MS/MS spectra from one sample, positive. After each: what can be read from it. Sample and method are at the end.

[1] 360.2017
81.071 7
85.029 13 C4H5O2+
102.092 100 C5H12NO+
103.096 6
123.117 21 C9H15+
127.041 6
137.061 7
145.051 6
181.052 6
360.201 48 C17H30NO7+ precursor
What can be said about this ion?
Ion C17H30NO7+, likely [M+H]+ of C17H29NO7; structure open. A better scan would help confirm this. Observed at 83 s.
Structure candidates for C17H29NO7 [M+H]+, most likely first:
CC1(C)CC(OC(=O)CC(CC(=O)O)C(=O)O)CC(C)(C)N1CCO (in silico) 11%
something else 89%

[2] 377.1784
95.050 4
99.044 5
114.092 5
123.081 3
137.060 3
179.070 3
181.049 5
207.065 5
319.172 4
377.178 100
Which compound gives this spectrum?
Tentative composition C15H30NaO9+. This ion alone may not settle the call. Observed at 135 s.

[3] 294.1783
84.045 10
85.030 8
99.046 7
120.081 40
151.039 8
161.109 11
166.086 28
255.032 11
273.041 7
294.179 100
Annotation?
Composition C13H25N3NaO3+; not identified further. This ion alone may not settle the call. Observed at 98 s.

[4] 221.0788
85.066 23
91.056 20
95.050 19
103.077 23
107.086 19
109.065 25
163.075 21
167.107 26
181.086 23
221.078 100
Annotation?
Ion C10H14NaO4+, likely [M+Na]+ of C10H14O4; structure open. Observed at 90 s.

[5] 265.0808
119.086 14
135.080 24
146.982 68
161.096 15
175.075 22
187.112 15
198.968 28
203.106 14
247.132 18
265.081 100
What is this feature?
Formula: undetermined. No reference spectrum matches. Observed at 96 s.

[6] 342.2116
87.045 100 C4H7O2+
89.060 27 C4H9O2+
103.039 40 C4H7O3+
105.034 33 C7H5O+
114.092 33
163.075 44 C10H11O2+
175.097 47 C8H15O4+
214.144 39 C11H20NO3+
214.940 37
271.003 69
Annotation?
Tentative composition C14H32NO8+. Observed at 95 s.

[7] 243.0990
83.086 40 C6H11+
98.985 100 H4O4P+
101.096 58 C6H13O+
102.092 16
114.091 7
125.000 26 C2H6O4P+
143.010 71 C2H8O5P+
187.036 6 C4H12O6P+ (loss of C4H8)
199.073 15 C6H16O5P+ (loss of C2H4O)
243.099 59 C8H20O6P+ precursor
Best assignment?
Tentatively 2-butoxyethyl 2-hydroxyethyl hydrogen phosphate, CCCCOCCOP(=O)(O)OCCO (C8H19O6P, [M+H]+). Class: Organic phosphoric acids and derivatives. Observed at 96 s.
Structure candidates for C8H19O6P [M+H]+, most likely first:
2-butoxyethyl 2-hydroxyethyl hydrogen phosphate, CCCCOCCOP(=O)(O)OCCO 63%
something else 37%

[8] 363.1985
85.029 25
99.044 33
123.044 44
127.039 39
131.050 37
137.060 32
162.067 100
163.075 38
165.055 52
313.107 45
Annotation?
Small ions: 127.039 C6H7O3+, 123.044 C7H7O2+, 99.044 C5H7O2+, 85.029 C4H5O2+. Formula: undetermined. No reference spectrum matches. Observed at 133 s.

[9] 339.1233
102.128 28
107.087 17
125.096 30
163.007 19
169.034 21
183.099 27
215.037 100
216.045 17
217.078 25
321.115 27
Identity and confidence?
Losses from the precursor: H2O to 321.115. Small ions: 125.096 C8H13O+, 102.128 C6H16N+. Formula: undetermined. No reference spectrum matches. Observed at 61 s.

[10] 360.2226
87.045 100 C4H7O2+
88.049 8
89.060 12 C4H9O2+
113.061 7
131.049 7 C9H7O+
131.070 24 C6H11O3+
137.060 9 C8H9O2+
175.096 7 C8H15O4+
181.050 12 C9H9O4+
219.123 11
What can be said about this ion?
Tentative composition C14H34NO9+. Observed at 105 s.

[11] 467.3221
114.092 75 C6H12NO+
206.117 65 C12H16NO2+
227.175 38 C12H23N2O2+
228.159 19 C12H22NO3+
303.086 15
340.259 38 C18H34N3O3+
435.219 39
449.312 100 C24H41N4O4+ (loss of H2O)
450.315 37
451.327 17
Best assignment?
Ion C24H43N4O5+, likely [M+H]+ of C24H42N4O5; structure open. Observed at 136 s.

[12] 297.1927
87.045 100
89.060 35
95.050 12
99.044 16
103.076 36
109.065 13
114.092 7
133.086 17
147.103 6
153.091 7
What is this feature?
Small ions: 133.086 C6H13O3+, 114.092 C6H12NO+, 109.065 C7H9O+, 103.076 C5H11O2+, 95.050 C6H7O+, 89.060 C4H9O2+, 87.045 C4H7O2+. Commonly read as 133.086 (polyethylene glycol unit), 89.060 (polyethylene glycol unit), though other structures fit. Formula: undetermined. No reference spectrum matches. Observed at 124 s.

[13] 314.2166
89.060 67 C4H9O2+
103.076 100 C5H11O2+ (piece *CCOCCOC)
104.079 6
114.092 9
133.086 46 C6H13O3+
147.101 29 C7H15O3+ (piece *CCOCCOCCOC)
149.060 16 C9H9O2+
177.112 11
297.190 47 C13H29O7+ (loss of NH3)
298.194 9
What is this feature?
Likely hexaethylene glycol monomethyl ether, COCCOCCOCCOCCOCCOCCO (C13H28O7, [M+NH4]+). Observed at 123 s.
Structure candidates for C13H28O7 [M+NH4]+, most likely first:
hexaethylene glycol monomethyl ether, COCCOCCOCCOCCOCCOCCO 71%
something else 29%

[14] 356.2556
89.060 14
114.092 100 C6H12NO+
115.095 7
131.118 7 C6H15N2O+
133.086 9
208.133 21 C12H18NO2+
227.175 8 C12H23N2O2+
338.243 28 C18H32N3O3+ (loss of H2O)
339.249 7
356.254 7 C18H34N3O4+ precursor
Annotation?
Ion C18H34N3O4+, likely [M+H]+ of C18H33N3O4; structure open. Observed at 126 s.
Structure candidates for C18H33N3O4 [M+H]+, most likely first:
CC(=O)CCCC(=O)NCCCCCC(=O)NCCCCCC(N)=O (in silico) 13%
something else 87%

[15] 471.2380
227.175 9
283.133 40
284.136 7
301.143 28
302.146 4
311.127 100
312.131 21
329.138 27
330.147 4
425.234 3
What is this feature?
Formula: undetermined. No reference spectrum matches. Observed at 58 s.

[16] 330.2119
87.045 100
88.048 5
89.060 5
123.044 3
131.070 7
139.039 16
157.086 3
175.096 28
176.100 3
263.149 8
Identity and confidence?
Small ions: 87.045 C4H7O2+. Formula: undetermined. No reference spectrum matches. Observed at 107 s.

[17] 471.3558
96.081 8 C6H10N+
114.092 52 C6H12NO+ (piece *C(=O)CCCCCN)
209.165 13 C12H21N2O+
227.175 20 C12H23N2O2+ (piece *C(=O)CCCCCNC(=O)CCCCCN)
228.159 23 C12H22NO3+ (piece *CCCCCC(=O)NCCCCCC(=O)O)
245.186 10 C12H25N2O3+ (piece *NCCCCCC(=O)NCCCCCC(=O)O)
340.259 9 C18H34N3O3+ (piece *C(=O)CCCCCNC(=O)CCCCCNC(=O)CCCCCN)
341.240 7
358.270 15 C18H36N3O4+ (piece *NCCCCCC(=O)NCCCCCC(=O)NCCCCCC(=O)O)
471.355 100 C24H47N4O5+ precursor
Best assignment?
Likely NCCCCCC(=O)NCCCCCC(=O)NCCCCCC(=O)NCCCCCC(=O)O (C24H46N4O5, [M+H]+). Observed at 134 s.
Structure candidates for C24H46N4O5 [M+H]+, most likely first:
NCCCCCC(=O)NCCCCCC(=O)NCCCCCC(=O)NCCCCCC(=O)O 76%
something else 24%

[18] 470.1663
123.044 56 C7H7O2+
139.039 100 C7H7O3+
140.042 8
147.044 12 C9H7O2+
151.041 4
165.055 30 C9H9O3+
207.068 7
273.080 4
291.086 78 C15H15O6+
292.089 16
Identity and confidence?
Tentatively Catechin 7-O-glucopyranoside, OCC1OC(Oc2cc(O)c3c(c2)OC(c2ccc(O)c(O)c2)C(O)C3)C(O)C(O)C1O or a related isomer (C21H24O11, [M+NH4]+). Class: Flavonoids. Observed at 91 s.
Structure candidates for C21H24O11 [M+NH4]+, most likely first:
Catechin 7-O-glucopyranoside, OCC1OC(Oc2cc(O)c3c(c2)OC(c2ccc(O)c(O)c2)C(O)C3)C(O)C(O)C1O 38%
Catechin 3-O-glucose, OCC1OC(OC2Cc3c(O)cc(O)cc3OC2c2ccc(O)c(O)c2)C(O)C(O)C1O 11%
Catechin-5-O-glucoside, OCC1OC(Oc2cc(O)cc3c2CC(O)C(c2ccc(O)c(O)c2)O3)C(O)C(O)C1O 10%
Catechin 3'-glucoside, OCC1OC(Oc2cc(C3Oc4cc(O)cc(O)c4CC3O)ccc2O)C(O)C(O)C1O 4%
Catechin 4'-O-glucopyranoside, OCC1OC(Oc2ccc(C3Oc4cc(O)cc(O)c4CC3O)cc2O)C(O)C(O)C1O 4%
something else 33%

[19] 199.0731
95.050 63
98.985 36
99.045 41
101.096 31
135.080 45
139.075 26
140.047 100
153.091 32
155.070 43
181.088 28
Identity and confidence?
Tentative composition C6H16O5P+. Some main peaks are unassigned, so the spectrum may be mixed. Observed at 71 s.

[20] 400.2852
96.081 6 C6H10N+
114.092 100 C6H12NO+
115.095 7
227.175 7
228.159 28 C12H22NO3+
245.186 7
255.170 21
341.243 8
382.271 7
400.282 18 C25H38NO3+ precursor
Best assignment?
Tentative composition C25H38NO3+. Observed at 146 s.

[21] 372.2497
114.092 100 C6H12NO+
115.095 7
131.118 8 C6H15N2O+
150.091 6 C9H12NO+
222.112 18
227.175 79 C12H23N2O2+
228.159 20 C12H22NO3+
228.179 11
354.238 21 C18H32N3O4+ (loss of H2O)
372.249 19 C18H34N3O5+ precursor
What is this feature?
Tentative composition C18H34N3O5+. Observed at 127 s.

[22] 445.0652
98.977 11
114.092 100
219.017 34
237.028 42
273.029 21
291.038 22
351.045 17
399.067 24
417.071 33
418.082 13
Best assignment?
Probably not a sample metabolite as such: iron adduct ion, FeC14H21N4O9+. Observed at 67 s.

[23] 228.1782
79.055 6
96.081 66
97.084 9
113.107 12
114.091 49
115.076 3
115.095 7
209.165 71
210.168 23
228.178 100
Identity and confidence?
Composition C12H23N2O2+; not identified further. What was isolated is the M+1 isotope of that ion. Observed at 59 s.

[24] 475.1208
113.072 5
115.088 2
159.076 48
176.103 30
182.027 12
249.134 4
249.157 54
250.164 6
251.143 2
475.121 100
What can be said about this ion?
Composition C21H24NaO11+; not identified further. This ion alone may not settle the call. Observed at 91 s.

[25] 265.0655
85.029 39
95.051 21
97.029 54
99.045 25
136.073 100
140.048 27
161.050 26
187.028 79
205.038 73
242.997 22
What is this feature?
Small ions: 97.029 C5H5O2+, 85.029 C4H5O2+. Formula: undetermined. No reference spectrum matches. Observed at 66 s.

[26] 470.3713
114.092 30 C6H12NO+
209.165 26 C12H21N2O+
226.191 9 C12H24N3O+
228.159 8 C12H22NO3+
246.148 23 C15H20NO2+
322.248 29 C18H32N3O2+
435.333 50 C24H43N4O3+ (loss of H2O + NH3)
436.336 18
453.343 100 C24H45N4O4+ (loss of NH3)
454.346 37
Annotation?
Tentatively O=C1CCCCCNC(=O)CCCCCNC(=O)CCCCCNC(=O)CCCCCN1 (C24H44N4O4, [M+NH4]+). Observed at 143 s.
Structure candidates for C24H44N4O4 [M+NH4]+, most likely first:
O=C1CCCCCNC(=O)CCCCCNC(=O)CCCCCNC(=O)CCCCCN1 60%
something else 40%

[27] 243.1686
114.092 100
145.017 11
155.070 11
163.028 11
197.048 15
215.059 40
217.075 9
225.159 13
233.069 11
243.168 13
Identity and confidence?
Losses from the precursor: H2O to 225.159. Small ions: 114.092 C6H12NO+. Formula: undetermined. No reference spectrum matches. Observed at 77 s.

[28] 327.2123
84.081 8 C5H10N+
88.040 29 C3H6NO2+
89.060 37 C4H9O2+
98.985 8
133.086 36 C6H13O3+
227.175 7 C12H23N2O2+
239.149 100 C10H23O6+ (loss of C3H8N2O)
240.152 14
282.158 9
310.249 9
What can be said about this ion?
Ion C13H31N2O7+, likely [M+NH4]+ of C13H27NO7; structure open. Observed at 93 s.

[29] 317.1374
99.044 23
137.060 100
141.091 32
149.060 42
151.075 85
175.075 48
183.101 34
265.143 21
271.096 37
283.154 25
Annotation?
Losses from the precursor: C2H6O to 271.096. Small ions: 99.044 C5H7O2+. Formula: undetermined. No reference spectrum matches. Observed at 139 s.

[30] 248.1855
85.065 62 C5H9O+
99.044 43 C5H7O2+
107.086 16 C8H11+
109.066 15
149.098 18
153.093 12
167.107 100 C10H15O2+ (loss of C2H11NO2)
168.110 17
185.117 28 C10H17O3+ (loss of C2H9NO)
195.102 16
Which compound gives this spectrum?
Ion C12H26NO4+, likely [M+NH4]+ of C12H22O4; structure open. Observed at 90 s.

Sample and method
Organism listed for the study: Bike
MS platform: Q Exactive
Preparation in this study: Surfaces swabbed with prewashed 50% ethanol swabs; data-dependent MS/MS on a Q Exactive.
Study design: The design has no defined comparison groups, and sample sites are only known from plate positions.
Extract: 50% ethanol swab
Material: swab of bike, helmet or lock surface
Setting: bike and helmet surfaces
Data set: Wide MS Course Human Habitat Group 1
Accession: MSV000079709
